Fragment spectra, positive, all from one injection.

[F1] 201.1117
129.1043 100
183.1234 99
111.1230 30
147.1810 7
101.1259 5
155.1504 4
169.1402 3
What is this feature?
Tentative composition C10H17O4+. A better scan would help confirm this. Much of the strong signal is not assigned to this ion. RT 7.5 min.

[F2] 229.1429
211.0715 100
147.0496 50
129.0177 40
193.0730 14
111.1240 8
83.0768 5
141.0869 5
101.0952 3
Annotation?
Tentative composition C12H21O4+. A better scan would help confirm this. Much of the strong signal is not assigned to this ion. RT 7.5 min.

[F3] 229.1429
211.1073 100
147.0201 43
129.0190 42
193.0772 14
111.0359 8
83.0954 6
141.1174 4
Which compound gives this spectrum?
Tentative composition C12H21O4+. A better scan would help confirm this. Much of the strong signal is not assigned to this ion. RT 7.5 min.

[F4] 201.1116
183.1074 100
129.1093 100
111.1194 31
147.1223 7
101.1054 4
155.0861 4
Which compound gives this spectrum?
Tentative composition C10H17O4+. A better scan would help confirm this. Much of the strong signal is not assigned to this ion. RT 7.4 min.

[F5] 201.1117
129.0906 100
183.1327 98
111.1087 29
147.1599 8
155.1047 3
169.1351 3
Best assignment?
Tentative composition C10H17O4+. A better scan would help confirm this. Much of the strong signal is not assigned to this ion. RT 7.4 min.

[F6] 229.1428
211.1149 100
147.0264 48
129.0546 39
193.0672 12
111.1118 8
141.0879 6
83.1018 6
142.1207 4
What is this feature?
Tentative composition C12H21O4+. A better scan would help confirm this. Much of the strong signal is not assigned to this ion. RT 7.4 min.

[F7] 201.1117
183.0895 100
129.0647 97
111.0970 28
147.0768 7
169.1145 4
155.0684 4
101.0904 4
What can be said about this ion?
Tentative composition C10H17O4+. A better scan would help confirm this. Much of the strong signal is not assigned to this ion. RT 7.5 min.

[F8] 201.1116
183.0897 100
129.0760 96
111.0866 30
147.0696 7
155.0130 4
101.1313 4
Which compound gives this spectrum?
Tentative composition C10H17O4+. A better scan would help confirm this. Much of the strong signal is not assigned to this ion. RT 7.5 min.

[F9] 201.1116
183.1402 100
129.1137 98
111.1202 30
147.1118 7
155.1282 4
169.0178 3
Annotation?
Tentative composition C10H17O4+. A better scan would help confirm this. Much of the strong signal is not assigned to this ion. RT 7.5 min.

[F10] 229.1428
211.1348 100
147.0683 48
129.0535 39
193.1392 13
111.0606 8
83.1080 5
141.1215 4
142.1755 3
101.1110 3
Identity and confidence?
Tentative composition C12H21O4+. A better scan would help confirm this. RT 7.5 min.

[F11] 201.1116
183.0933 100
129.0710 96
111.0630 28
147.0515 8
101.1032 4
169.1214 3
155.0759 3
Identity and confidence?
Tentative composition C10H17O4+. A better scan would help confirm this. Much of the strong signal is not assigned to this ion. RT 7.5 min.

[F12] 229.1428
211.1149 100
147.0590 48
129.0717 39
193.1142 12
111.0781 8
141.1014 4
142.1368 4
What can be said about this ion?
Ion formula C12H21O4+; adduct and structure open. A better scan would help confirm this. Much of the strong signal is not assigned to this ion. RT 7.5 min.

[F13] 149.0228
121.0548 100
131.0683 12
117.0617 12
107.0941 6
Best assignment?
Tentative composition C8H5O3+. A better scan would help confirm this. Much of the strong signal is not assigned to this ion. RT 7.5 min.

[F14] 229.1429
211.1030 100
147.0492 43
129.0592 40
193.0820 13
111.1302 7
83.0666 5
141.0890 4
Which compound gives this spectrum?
Tentative composition C12H21O4+. A better scan would help confirm this. Much of the strong signal is not assigned to this ion. RT 7.5 min.

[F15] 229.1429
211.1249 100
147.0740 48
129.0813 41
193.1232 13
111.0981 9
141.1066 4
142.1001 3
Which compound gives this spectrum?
Mass differences fit 2 H2O to 193.1232. Tentative composition C12H21O4+. Much of the strong signal is not assigned to this ion. RT 7.4 min.

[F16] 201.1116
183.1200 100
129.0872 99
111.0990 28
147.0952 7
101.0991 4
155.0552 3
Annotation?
Tentative composition C10H17O4+. A better scan would help confirm this. Much of the strong signal is not assigned to this ion. RT 7.4 min.

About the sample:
Acquired on: LTQ Orbitrap Velos (Thermo Scientific)
Preparation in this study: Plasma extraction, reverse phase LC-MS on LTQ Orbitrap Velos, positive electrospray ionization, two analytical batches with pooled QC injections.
Run type: pooled QC
Project: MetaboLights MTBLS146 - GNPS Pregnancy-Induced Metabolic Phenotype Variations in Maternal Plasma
